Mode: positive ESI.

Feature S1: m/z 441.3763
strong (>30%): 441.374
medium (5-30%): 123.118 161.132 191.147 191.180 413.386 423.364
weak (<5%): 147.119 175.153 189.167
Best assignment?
Ion formula C30H49O2+; adduct and structure open. It comes off at 801 s.

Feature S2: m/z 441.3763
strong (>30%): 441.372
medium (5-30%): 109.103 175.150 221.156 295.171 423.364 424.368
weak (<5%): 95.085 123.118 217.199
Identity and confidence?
Ion C30H49O2+, likely [M+H]+ of C30H48O2; structure open. It comes off at 810 s.
Peak assignments: 441.372 = C30H49O2+ precursor; 423.364 = C30H47O+; 175.150 = C13H19+; 123.118 = C9H15+; 109.103 = C8H13+; 95.085 = C7H11+

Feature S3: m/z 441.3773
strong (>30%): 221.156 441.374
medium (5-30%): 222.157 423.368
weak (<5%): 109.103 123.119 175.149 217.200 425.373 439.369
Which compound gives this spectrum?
Best ion formula, uncertain: C30H49O2+. A better scan would help confirm this. It comes off at 811 s.

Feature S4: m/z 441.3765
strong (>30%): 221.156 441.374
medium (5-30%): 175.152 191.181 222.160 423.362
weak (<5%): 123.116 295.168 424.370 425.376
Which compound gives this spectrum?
Best ion formula, uncertain: C30H49O2+. A better scan would help confirm this. It comes off at 811 s.

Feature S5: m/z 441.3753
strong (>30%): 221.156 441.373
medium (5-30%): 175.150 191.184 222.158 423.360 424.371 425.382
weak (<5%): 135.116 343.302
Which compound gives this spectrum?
Ion formula C30H49O2+; adduct and structure open. A better scan would help confirm this. It comes off at 813 s.

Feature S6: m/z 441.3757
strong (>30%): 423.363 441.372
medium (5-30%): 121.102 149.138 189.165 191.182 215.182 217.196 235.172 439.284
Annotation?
Ion formula C30H49O2+; adduct and structure open. A better scan would help confirm this. It comes off at 816 s.

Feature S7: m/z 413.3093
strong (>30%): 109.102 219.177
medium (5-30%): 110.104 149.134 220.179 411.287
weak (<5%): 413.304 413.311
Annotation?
Best ion formula, uncertain: C27H41O3+. Some main peaks are unassigned, so the spectrum may be mixed. It comes off at 817 s.

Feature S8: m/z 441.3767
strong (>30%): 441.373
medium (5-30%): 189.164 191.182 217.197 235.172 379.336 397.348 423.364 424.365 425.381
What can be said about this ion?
Ion C30H49O2+, likely [M+H]+ of C30H48O2; structure open. It comes off at 818 s.
Peak assignments: 441.373 = C30H49O2+ precursor; 423.364 = C30H47O+; 397.348 = C28H45O+; 379.336 = C28H43+; 217.197 = C16H25+; 189.164 = C14H21+

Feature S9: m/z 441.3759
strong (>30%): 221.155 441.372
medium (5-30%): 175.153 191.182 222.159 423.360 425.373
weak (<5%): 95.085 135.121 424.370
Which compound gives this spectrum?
Ion C30H49O2+, likely [M+H]+ of C30H48O2; structure open. A better scan would help confirm this. It comes off at 812 s.
Peak assignments: 441.372 = C30H49O2+ precursor; 423.360 = C30H47O+; 221.155 = C14H21O2+; 95.085 = C7H11+
Structure candidates for C30H48O2 [M+H]+, most likely first: 11-oxo-beta-amyrin, CC1(C)CCC2(C)CCC3(C)C(=CC(=O)C4C5(C)CCC(O)C(C)(C)C5CCC43C)C2C1, p=5%; 11-oxo-alpha-amyrin, CC1CCC2(C)CCC3(C)C(=CC(=O)C4C5(C)CCC(O)C(C)(C)C5CCC43C)C2C1C, p=5%; Roburic acid, C=C(C)C1CCC2(C)C(CC=C3C4C(C)C(C)CCC4(C)CCC32C)C1(C)CCC(=O)O, p=3%; none of these, p=87%

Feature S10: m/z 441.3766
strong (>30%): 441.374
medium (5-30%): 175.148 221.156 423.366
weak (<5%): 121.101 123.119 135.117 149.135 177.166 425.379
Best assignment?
Ion C30H49O2+, likely [M+H]+ of C30H48O2; structure open. It comes off at 810 s.
Peak assignments: 441.374 = C30H49O2+ precursor; 423.366 = C30H47O+; 221.156 = C14H21O2+; 175.148 = C13H19+; 135.117 = C10H15+; 121.101 = C9H13+

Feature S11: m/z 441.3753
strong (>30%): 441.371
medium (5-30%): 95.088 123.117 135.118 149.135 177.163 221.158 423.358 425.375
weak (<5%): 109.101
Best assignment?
Best ion formula, uncertain: C30H49O2+. It comes off at 809 s.

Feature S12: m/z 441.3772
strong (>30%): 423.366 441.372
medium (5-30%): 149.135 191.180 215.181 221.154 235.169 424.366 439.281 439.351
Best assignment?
Ion C30H49O2+, likely [M+H]+ of C30H48O2; structure open. Class: Prenol lipids. A better scan would help confirm this. It comes off at 815 s.
Peak assignments: 441.372 = C30H49O2+ precursor; 423.366 = C30H47O+; 235.169 = C15H23O2+; 221.154 = C14H21O2+; 215.181 = C16H23+; 191.180 = C14H23+

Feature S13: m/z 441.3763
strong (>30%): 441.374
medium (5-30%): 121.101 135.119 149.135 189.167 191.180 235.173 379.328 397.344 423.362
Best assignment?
Ion formula C30H49O2+; adduct and structure open. A better scan would help confirm this. It comes off at 816 s.

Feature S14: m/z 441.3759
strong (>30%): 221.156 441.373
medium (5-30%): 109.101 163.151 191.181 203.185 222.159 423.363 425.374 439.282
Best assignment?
Ion C30H49O2+, likely [M+H]+ of C30H48O2; structure open. It comes off at 813 s.

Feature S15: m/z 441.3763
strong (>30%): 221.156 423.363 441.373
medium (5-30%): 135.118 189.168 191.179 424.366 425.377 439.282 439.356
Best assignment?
Ion C30H49O2+, likely [M+H]+ of C30H48O2; structure open. It comes off at 814 s.
Peak assignments: 441.373 = C30H49O2+ precursor; 423.363 = C30H47O+; 221.156 = C14H21O2+; 191.179 = C14H23+; 135.118 = C10H15+

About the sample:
MS platform: Maxis II q-TOF
Study design: Untargeted LC-MS/MS profiling of various Euphorbia species and plant parts (stems, trunks, pools) with QC and solvent blank runs. The design compares species, with no intervention.
Preparation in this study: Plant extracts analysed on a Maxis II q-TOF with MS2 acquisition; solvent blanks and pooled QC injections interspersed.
Run type: pooled QC
Title: Various plant parts
